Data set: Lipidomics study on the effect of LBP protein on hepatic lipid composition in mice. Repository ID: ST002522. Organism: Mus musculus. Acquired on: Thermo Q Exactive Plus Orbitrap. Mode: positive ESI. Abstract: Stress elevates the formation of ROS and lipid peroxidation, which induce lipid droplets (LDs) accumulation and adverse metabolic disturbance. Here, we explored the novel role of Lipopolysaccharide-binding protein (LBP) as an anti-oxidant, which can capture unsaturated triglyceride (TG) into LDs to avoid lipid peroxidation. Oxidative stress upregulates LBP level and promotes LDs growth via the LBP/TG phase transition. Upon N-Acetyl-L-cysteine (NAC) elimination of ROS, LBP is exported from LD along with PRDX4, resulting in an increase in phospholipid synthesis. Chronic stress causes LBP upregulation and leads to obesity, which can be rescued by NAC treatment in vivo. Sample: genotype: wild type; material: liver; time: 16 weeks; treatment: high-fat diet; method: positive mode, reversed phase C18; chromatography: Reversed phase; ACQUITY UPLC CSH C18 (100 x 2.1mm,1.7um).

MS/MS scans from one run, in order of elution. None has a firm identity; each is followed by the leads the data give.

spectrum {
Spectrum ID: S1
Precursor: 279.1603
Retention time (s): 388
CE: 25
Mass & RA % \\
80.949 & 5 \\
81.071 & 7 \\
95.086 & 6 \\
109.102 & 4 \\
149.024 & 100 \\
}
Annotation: Ion C16H23O4+, likely [M+H]+ of C16H22O4; structure open. (p = 0.94).
Structure candidates for C16H22O4 [M+H]+, most likely first: 0.30 Dibutyl phthalate, CCCCOC(=O)c1ccccc1C(=O)OCCCC | 0.08 Diisobutyl phthalate, CC(C)COC(=O)c1ccccc1C(=O)OCC(C)C | 0.62 not listed
Peak assignments: 149.024 C8H5O3+ | 109.102 C8H13+ | 95.086 C7H11+ | 81.071 C6H9+

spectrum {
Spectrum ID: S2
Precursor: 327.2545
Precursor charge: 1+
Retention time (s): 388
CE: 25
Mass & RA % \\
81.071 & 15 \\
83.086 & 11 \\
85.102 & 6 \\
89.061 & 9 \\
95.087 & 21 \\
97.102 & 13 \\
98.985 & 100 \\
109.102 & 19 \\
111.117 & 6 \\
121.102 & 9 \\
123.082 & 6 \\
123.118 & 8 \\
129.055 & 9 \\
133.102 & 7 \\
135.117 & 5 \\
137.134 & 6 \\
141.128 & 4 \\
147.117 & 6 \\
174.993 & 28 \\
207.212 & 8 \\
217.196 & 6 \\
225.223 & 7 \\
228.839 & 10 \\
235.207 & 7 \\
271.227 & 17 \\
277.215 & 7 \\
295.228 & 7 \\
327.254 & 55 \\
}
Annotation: The ion is C19H35O4+. This scan alone may not settle the call. The spectrum may be mixed.

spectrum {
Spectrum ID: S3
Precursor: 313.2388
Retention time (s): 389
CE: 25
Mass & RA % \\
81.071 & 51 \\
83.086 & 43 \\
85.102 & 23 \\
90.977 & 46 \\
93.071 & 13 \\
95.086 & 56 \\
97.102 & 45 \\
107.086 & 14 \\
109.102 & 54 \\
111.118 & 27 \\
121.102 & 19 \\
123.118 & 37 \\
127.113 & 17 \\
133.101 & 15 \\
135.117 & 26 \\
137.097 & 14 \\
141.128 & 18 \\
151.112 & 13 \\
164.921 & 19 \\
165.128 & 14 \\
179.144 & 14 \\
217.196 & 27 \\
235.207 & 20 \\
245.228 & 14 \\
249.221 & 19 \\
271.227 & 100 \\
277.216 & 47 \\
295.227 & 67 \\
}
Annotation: The ion is C18H33O4+. (p = 0.97) The spectrum may be mixed.
Peak assignments: 217.196 C16H25+ (loss of C2H8O4) | 179.144 C12H19O+ | 165.128 C11H17O+ | 141.128 C9H17O+ | 137.097 C9H13O+ | 135.117 C10H15+ | 133.101 C10H13+ | 127.113 C8H15O+ | 123.118 C9H15+ | 121.102 C9H13+ | 111.118 C8H15+ | 109.102 C8H13+ | 107.086 C8H11+ | 97.102 C7H13+ | 95.086 C7H11+ | 93.071 C7H9+ | 85.102 C6H13+ | 83.086 C6H11+ | 81.071 C6H9+

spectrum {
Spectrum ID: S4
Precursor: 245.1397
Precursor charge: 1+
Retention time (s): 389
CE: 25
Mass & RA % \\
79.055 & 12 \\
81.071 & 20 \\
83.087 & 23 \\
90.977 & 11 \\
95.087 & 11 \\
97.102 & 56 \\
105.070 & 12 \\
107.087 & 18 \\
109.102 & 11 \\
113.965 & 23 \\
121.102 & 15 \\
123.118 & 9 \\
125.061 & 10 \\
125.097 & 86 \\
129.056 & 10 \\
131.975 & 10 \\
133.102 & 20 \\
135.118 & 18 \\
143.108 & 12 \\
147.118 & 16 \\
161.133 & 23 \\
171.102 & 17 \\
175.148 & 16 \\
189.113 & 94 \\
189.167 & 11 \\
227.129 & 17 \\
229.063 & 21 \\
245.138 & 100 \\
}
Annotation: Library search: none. No formula scored well. Fragments with one fitting formula: 143.108 C8H15O2+, 135.118 C10H15+, 129.056 C6H9O3+, 125.097 C8H13O+, 125.061 C7H9O2+, 123.118 C9H15+, 121.102 C9H13+, 109.102 C8H13+, 107.087 C8H11+, 97.102 C7H13+, 95.087 C7H11+, 83.087 C6H11+, 81.071 C6H9+, 79.055 C6H7+. The spectrum may be mixed.

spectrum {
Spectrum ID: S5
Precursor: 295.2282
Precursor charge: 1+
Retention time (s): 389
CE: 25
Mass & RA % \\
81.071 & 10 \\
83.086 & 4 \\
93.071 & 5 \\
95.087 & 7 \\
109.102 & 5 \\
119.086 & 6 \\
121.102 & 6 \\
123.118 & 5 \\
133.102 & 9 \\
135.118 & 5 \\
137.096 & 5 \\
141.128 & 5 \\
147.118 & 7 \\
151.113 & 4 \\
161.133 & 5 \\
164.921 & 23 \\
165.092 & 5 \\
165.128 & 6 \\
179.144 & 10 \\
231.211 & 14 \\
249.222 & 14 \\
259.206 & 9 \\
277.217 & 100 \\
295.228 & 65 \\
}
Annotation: The ion is C18H31O3+.

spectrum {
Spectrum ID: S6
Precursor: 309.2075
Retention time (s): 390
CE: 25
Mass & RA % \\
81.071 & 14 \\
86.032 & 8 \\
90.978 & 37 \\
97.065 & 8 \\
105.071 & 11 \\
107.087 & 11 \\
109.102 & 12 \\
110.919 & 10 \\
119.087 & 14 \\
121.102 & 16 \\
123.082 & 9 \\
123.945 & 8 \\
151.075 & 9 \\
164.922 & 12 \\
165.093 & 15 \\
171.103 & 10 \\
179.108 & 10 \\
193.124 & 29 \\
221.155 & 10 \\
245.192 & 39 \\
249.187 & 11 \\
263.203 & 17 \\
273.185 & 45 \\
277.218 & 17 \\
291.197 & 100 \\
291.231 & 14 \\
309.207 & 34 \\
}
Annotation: The ion is C18H29O4+.

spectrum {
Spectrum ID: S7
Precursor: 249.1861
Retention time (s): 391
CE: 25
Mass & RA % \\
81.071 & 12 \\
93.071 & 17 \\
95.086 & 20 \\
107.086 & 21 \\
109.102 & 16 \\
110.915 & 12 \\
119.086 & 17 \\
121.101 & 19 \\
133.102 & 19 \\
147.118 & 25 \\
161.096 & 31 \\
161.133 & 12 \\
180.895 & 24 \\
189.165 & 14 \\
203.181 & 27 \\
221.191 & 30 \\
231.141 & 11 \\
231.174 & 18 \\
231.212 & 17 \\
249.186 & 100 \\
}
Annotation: The ion is C16H25O2+. (p = 1.00).
Peak assignments: 249.186 C16H25O2+ precursor | 203.181 C15H23+ (loss of CH2O2) | 189.165 C14H21+ (loss of C2H4O2) | 161.133 C12H17+ (loss of C4H8O2) | 147.118 C11H15+ | 133.102 C10H13+ | 121.101 C9H13+ | 119.086 C9H11+ | 109.102 C8H13+ | 107.086 C8H11+ | 95.086 C7H11+ | 93.071 C7H9+ | 81.071 C6H9+

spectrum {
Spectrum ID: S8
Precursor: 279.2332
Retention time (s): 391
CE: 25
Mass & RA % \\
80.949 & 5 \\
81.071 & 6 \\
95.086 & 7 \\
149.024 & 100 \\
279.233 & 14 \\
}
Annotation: The ion is C18H31O2+. Much of the strong signal is not assigned to this ion. The spectrum may be mixed.

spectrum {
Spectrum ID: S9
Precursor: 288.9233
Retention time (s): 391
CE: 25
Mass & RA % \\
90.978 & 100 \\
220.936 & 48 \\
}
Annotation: Reads as inorganic or metal-containing ion. (p = 0.80)

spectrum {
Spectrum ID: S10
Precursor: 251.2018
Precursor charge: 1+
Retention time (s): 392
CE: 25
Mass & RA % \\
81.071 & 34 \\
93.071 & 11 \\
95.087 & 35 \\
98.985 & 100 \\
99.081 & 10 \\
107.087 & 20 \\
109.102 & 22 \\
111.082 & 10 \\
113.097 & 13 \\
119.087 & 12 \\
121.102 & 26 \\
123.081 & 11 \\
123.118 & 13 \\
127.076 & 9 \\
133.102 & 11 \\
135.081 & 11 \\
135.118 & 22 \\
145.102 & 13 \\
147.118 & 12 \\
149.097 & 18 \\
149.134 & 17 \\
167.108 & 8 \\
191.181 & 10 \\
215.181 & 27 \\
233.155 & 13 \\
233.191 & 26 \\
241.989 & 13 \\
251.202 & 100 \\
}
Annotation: The ion is C16H27O2+. (p = 1.00).
Peak assignments: 251.202 C16H27O2+ precursor | 215.181 C16H23+ (loss of 2 H2O) | 191.181 C14H23+ (loss of C2H4O2) | 167.108 C10H15O2+ (loss of C6H12) | 149.134 C11H17+ | 149.097 C10H13O+ | 147.118 C11H15+ | 135.118 C10H15+ | 135.081 C9H11O+ | 133.102 C10H13+ | 127.076 C7H11O2+ | 123.118 C9H15+ | 123.081 C8H11O+ | 121.102 C9H13+ | 119.087 C9H11+ | 113.097 C7H13O+ | 111.082 C7H11O+ | 109.102 C8H13+ | 107.087 C8H11+ | 99.081 C6H11O+ | 95.087 C7H11+ | 93.071 C7H9+ | 81.071 C6H9+

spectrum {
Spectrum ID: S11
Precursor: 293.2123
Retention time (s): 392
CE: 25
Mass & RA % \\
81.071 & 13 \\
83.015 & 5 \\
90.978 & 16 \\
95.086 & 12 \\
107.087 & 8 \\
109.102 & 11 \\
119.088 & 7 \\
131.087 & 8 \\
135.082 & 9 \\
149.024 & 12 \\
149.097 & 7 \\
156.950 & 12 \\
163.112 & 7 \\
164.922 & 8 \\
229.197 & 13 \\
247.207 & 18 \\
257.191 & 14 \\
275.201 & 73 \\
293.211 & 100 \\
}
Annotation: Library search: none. No formula scored well. Neutral losses: 2 H2O to 257.191, CH2O2 to 247.207, CH2O2 + H2O to 229.197. Fragments with one fitting formula: 135.082 C9H11O+, 131.087 C10H11+, 109.102 C8H13+, 107.087 C8H11+, 95.086 C7H11+, 81.071 C6H9+.

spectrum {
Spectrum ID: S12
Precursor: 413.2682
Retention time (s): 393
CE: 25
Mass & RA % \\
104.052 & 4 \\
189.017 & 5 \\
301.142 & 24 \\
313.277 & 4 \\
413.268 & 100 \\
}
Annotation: Ion formula probably C24H38NaO4+. This scan alone may not settle the call.

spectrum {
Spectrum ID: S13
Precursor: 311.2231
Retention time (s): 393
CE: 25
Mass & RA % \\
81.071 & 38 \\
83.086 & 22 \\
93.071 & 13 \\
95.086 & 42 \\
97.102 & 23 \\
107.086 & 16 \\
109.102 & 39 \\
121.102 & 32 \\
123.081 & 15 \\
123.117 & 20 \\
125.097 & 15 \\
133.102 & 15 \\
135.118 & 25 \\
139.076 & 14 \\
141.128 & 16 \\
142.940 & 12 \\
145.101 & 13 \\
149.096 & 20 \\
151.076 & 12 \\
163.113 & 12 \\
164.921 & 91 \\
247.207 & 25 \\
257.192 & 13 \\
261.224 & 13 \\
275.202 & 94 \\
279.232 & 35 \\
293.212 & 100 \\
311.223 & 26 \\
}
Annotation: The ion is C18H31O4+. (p = 1.00).
Peak assignments: 311.223 C18H31O4+ precursor | 257.192 C18H25O+ (loss of 3 H2O) | 247.207 C17H27O+ (loss of CH2O2 + H2O) | 163.113 C11H15O+ | 151.076 C9H11O2+ | 149.096 C10H13O+ | 141.128 C9H17O+ | 139.076 C8H11O2+ | 135.118 C10H15+ | 133.102 C10H13+ | 125.097 C8H13O+ | 123.117 C9H15+ | 123.081 C8H11O+ | 121.102 C9H13+ | 109.102 C8H13+ | 107.086 C8H11+ | 97.102 C7H13+ | 95.086 C7H11+ | 93.071 C7H9+ | 83.086 C6H11+ | 81.071 C6H9+

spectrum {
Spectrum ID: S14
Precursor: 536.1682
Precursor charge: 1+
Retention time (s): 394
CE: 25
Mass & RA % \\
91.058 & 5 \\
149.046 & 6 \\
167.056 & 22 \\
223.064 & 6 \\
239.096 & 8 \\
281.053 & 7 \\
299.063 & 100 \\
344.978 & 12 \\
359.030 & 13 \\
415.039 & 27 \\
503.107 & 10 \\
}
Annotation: Reads as siloxane background ion. (p = 0.95)

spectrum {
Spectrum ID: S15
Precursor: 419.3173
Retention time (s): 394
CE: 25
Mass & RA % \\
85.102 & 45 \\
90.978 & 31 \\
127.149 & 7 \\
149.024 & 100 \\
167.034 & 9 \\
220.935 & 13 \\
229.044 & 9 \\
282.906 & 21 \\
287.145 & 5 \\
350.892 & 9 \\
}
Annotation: [M+H]+ of C26H42O4; probably Diisononyl phthalate, CC(C)CCCCCCOC(=O)c1ccccc1C(=O)OCCCCCCC(C)C or a near isomer. Likely class: Benzene and substituted derivatives. (p = 0.82).
Structure candidates for C26H42O4 [M+H]+, most likely first: 0.38 Diisononyl phthalate, CC(C)CCCCCCOC(=O)c1ccccc1C(=O)OCCCCCCC(C)C | 0.04 Bis(3,5,5-trimethylhexyl) phthalate, CC(CCOC(=O)c1ccccc1C(=O)OCCC(C)CC(C)(C)C)CC(C)(C)C | 0.58 not listed
Peak assignments: 167.034 C8H7O4+ | 149.024 C8H5O3+ | 127.149 C9H19+ | 85.102 C6H13+

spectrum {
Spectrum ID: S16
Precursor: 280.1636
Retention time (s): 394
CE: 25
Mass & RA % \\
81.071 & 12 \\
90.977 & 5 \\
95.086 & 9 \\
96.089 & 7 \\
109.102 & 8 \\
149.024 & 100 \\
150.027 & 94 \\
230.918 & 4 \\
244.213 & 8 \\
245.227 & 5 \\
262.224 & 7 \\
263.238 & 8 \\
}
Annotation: [M+H]+ of C16H22O4; a weak lead is Butyl isobutyl phthalate, CCCCOC(=O)c1ccccc1C(=O)OCC(C)C or something close to it. The selected precursor is its M+1 isotope peak. (p = 0.50) The spectrum may be mixed.

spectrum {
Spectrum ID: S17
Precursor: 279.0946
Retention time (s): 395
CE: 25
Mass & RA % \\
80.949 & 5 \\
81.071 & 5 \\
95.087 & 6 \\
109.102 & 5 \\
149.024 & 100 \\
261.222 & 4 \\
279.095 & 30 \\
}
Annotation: Ion formula probably C18H16OP+. This scan alone may not settle the call. Much of the strong signal is not assigned to this ion. The spectrum may be mixed.

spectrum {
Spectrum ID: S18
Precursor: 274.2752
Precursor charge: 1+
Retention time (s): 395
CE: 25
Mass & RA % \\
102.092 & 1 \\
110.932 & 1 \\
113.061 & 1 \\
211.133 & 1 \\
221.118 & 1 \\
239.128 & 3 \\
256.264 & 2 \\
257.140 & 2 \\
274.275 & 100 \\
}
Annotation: Ion formula probably C16H36NO2+.

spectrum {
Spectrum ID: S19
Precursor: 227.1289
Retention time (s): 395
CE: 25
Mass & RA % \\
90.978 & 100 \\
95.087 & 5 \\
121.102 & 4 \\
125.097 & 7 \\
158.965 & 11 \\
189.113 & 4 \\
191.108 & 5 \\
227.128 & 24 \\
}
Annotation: Ion formula probably C12H19O4+. Much of the strong signal is not assigned to this ion. The spectrum may be mixed.
